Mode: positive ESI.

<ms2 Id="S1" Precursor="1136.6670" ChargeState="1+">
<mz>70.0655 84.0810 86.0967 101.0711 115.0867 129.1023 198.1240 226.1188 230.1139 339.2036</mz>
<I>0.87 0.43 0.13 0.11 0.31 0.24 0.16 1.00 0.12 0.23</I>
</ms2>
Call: By mass alone: 129.1023 C6H13N2O+, 115.0867 C5H11N2O+, 101.0711 C4H9N2O+, 86.0967 C5H12N+, 84.0810 C5H10N+, 70.0655 C4H8N+. RT 4.8 min.

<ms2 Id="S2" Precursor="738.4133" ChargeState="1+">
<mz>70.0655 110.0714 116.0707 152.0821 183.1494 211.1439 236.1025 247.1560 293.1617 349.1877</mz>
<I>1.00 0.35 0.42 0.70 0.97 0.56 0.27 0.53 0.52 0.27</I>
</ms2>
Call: By mass alone: 152.0821 C7H10N3O+, 116.0707 C5H10NO2+, 110.0714 C5H8N3+, 70.0655 C4H8N+. RT 4.8 min.

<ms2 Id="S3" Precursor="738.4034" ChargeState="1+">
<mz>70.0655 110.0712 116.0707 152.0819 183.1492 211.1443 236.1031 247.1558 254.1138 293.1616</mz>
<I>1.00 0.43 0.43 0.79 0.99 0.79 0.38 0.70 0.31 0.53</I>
<ion>"C4H8N+" "C5H8N3+" "C5H10NO2+" "C7H10N3O+" "C10H19N2O+" "C11H19N2O2+" "C11H14N3O3+" "C13H19N4O+" "C11H16N3O4+" "C14H21N4O3+"</ion>
</ms2>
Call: Ion C34H56N7O11+, likely [M+H]+ of C34H55N7O11; structure open. RT 4.8 min.
Ranked candidates for C34H55N7O11 [M+H]+: CC(C)CC(NC(=O)C1CCCN1C(=O)C(CC(C)C)NC(=O)C(Cc1cnc[nH]1)NCC(=O)C(O)C(O)C(O)CO)C(=O)N1CCCC1C(=O)O (in silico) 0.13 | other 0.87

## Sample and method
Instrument: Q Exactive
Preparation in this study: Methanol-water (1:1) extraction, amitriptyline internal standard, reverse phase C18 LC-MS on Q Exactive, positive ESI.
Treatment: none (BHI only)
Setting: anaerobic
Run type: medium control
Extract: methanol-water (1:1)
Medium: diluted BHI
Method: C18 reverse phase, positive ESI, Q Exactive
Time: 6 h
Study: Bacteroides thetaiotaomicron
